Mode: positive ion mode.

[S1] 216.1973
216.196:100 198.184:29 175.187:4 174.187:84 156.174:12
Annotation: Ion formula probably C12H26NO2+. A better scan would help confirm this. Retention 4.5 min.

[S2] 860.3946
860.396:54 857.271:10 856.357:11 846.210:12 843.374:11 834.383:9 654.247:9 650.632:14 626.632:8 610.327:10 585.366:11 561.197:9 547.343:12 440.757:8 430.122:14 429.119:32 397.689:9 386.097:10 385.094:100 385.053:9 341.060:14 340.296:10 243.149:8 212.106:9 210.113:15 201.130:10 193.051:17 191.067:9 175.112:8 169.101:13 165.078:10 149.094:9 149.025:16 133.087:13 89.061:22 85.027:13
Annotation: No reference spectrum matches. Formula: undetermined. Fragments with one fitting formula: 169.101 C13H13+, 89.061 C4H9O2+. Commonly read as 89.061 (polyethylene glycol unit), though other structures fit. Retention 4.5 min.

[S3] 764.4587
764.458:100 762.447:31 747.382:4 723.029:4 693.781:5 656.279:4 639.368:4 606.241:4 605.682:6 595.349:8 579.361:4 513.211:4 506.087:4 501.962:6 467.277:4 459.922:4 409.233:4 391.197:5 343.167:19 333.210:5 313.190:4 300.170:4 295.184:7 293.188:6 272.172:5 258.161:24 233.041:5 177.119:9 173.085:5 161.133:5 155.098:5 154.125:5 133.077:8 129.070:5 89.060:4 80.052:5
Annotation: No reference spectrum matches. Formula: undetermined. Fragments with one fitting formula: 161.133 C12H17+, 129.070 C10H9+, 89.060 C4H9O2+. Retention 4.5 min.

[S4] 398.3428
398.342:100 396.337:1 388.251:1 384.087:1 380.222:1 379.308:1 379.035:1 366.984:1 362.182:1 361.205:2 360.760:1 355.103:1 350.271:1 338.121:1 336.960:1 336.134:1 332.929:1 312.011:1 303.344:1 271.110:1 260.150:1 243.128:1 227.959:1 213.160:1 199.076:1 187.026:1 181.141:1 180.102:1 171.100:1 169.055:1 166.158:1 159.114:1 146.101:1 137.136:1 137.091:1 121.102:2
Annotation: Ion formula probably C27H44NO+. A better scan would help confirm this. Retention 4.5 min.

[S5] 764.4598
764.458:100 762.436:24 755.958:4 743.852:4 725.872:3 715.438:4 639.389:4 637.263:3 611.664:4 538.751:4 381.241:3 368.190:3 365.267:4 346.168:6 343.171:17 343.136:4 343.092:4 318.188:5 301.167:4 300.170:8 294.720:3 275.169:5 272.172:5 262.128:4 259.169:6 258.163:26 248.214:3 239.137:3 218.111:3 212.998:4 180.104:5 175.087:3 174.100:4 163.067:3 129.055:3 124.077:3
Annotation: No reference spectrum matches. Formula: undetermined. Fragments with one fitting formula: 129.055 C6H9O3+. Retention 4.5 min.

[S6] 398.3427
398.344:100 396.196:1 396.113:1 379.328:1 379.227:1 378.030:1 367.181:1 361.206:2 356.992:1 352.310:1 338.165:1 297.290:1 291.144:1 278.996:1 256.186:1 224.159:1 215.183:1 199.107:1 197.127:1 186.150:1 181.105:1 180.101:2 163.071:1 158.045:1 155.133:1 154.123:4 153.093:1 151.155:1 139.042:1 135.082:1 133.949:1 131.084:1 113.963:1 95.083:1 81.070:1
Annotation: Ion formula probably C27H44NO+. A better scan would help confirm this. Retention 4.5 min.

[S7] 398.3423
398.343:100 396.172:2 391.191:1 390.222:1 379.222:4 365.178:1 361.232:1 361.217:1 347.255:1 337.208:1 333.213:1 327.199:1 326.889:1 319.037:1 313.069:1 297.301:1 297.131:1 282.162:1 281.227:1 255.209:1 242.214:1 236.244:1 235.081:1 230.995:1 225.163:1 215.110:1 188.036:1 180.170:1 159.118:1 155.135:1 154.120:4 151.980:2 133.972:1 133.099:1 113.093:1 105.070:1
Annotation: Ion formula probably C27H44NO+. Retention 4.5 min.

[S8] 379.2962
379.297:100[precursor] 362.287:12 361.286:58[C22H37N2O2+ loss of H2O] 344.260:10 340.111:3 321.172:4 321.150:3 319.155:7 299.190:4 280.899:3 273.183:13 273.148:3 245.194:8 231.145:3 199.140:3 194.197:4 185.095:4[C13H13O+] 178.133:3 175.111:4[C12H15O+] 175.074:7[C11H11O2+] 171.120:4 169.073:4 166.085:7[C9H12NO2+] 165.092:4 163.076:6 159.075:3[C6H11N2O3+] 154.115:3 147.118:3 147.082:4 143.088:4 135.120:3 135.081:3 121.101:6[C9H13+] 119.085:8[C9H11+] 111.079:5 98.071:3
Annotation: Ion formula probably C22H39N2O3+. A better scan would help confirm this. Estimated probability 0.80. Retention 4.5 min.

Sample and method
Source: Homo sapiens
Mass spectrometer: maXis
Study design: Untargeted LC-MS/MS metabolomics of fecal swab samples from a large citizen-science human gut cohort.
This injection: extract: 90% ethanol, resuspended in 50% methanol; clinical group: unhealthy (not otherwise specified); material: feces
Title: AmericanGut3K dataset
